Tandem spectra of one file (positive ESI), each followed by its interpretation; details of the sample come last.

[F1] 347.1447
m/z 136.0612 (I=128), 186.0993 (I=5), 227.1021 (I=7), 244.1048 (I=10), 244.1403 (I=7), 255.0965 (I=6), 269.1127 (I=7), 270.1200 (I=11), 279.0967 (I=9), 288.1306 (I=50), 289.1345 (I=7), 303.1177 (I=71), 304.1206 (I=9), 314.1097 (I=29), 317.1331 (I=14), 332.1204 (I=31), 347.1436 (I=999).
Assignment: Ion formula C14H23N2O8+; adduct and structure open. Likely class: Carboxylic acids and derivatives. Elutes at 49 s.
Peaks:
  227.1021 = C10H15N2O4+
  255.0965 = C11H15N2O5+ (C3H8O3 lost)
  269.1127 = C12H17N2O5+ (C2H6O3 lost)
  279.0967 = C13H15N2O5+ (CH8O3 lost)
  288.1306 = C12H20N2O6+•
  303.1177 = C12H19N2O7+ (C2H4O lost)
  314.1097 = C13H18N2O7+•
  317.1331 = C13H21N2O7+ (CH2O lost)
  332.1204 = C13H20N2O8+•
  347.1436 = C14H23N2O8+ (precursor)

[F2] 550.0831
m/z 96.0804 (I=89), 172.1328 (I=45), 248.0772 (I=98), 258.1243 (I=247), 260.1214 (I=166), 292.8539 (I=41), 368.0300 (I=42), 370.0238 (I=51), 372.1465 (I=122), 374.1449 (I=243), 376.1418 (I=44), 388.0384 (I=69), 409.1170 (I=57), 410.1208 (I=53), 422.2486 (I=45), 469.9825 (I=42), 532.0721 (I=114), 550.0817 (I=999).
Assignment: By mass alone: 172.1328 C9H18NO2+, 96.0804 C6H10N+. No formula scored well. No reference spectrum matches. Elutes at 450 s.

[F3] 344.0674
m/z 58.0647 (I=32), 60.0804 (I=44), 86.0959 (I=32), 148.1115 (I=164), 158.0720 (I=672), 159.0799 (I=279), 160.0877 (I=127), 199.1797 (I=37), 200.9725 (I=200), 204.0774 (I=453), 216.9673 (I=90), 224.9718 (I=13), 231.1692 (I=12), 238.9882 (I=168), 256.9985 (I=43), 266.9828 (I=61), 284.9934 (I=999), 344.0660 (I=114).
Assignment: Mass differences fit C3H9N to 284.9934. No formula scored well. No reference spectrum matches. Elutes at 219 s.

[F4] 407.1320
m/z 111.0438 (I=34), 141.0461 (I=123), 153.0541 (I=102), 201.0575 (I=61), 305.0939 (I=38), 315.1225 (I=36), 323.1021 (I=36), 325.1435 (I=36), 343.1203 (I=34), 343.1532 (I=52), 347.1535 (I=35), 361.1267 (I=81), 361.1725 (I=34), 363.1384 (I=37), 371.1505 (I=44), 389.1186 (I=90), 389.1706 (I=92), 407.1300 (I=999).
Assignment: Likely metal adduct ion. Elutes at 236 s.

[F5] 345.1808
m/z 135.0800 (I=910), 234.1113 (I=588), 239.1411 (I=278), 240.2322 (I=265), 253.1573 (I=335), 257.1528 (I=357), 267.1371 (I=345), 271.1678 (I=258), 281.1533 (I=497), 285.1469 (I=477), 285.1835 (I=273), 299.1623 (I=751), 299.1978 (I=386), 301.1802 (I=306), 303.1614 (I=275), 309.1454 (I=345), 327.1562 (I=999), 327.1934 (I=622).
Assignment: Best ion formula, uncertain: C19H25N2O4+. This spectrum alone may not be enough to confirm it. Elutes at 421 s.
Peaks:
  135.0800 = C9H11O+
  234.1113 = C13H16NO3+
  239.1411 = C17H19O+
  253.1573 = C18H21O+ (CH4N2O3 lost)
  257.1528 = C17H21O2+ (C2H4N2O2 lost)
  267.1371 = C18H19O2+ (CH6N2O2 lost)
  271.1678 = C18H23O2+ (CH2N2O2 lost)
  285.1469 = C18H21O3+ (CH4N2O lost)

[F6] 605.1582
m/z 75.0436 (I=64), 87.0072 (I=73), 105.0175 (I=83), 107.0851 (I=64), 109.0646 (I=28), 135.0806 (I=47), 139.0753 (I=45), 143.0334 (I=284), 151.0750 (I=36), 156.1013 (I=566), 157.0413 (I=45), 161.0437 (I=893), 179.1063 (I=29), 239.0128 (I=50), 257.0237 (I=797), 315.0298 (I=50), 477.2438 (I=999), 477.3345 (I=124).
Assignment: By mass alone: 161.0437 C6H9O5+, 156.1013 C8H14NO2+, 143.0334 C6H7O4+, 107.0851 C8H11+, 105.0175 C3H5O4+, 87.0072 C3H3O3+, 75.0436 C3H7O2+. No formula scored well. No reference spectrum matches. Elutes at 420 s.

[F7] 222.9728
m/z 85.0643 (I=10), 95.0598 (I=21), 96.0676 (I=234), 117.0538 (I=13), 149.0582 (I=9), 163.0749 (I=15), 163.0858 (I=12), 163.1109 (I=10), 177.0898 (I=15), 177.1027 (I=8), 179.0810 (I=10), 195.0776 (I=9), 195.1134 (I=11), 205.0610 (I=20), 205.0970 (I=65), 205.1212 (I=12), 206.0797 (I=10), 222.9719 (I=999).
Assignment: No formula scored well. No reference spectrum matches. Elutes at 86 s.

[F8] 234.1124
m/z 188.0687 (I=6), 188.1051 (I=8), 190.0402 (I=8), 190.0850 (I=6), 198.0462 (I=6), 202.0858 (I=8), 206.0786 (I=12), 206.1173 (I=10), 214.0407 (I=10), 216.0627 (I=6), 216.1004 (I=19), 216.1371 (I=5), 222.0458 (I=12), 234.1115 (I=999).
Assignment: Best ion formula, uncertain: C13H16NO3+. This spectrum alone may not be enough to confirm it. Elutes at 186 s.

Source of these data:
Source given for the study: environmental samples
Acquired on: LTQ Orbitrap Elite
Study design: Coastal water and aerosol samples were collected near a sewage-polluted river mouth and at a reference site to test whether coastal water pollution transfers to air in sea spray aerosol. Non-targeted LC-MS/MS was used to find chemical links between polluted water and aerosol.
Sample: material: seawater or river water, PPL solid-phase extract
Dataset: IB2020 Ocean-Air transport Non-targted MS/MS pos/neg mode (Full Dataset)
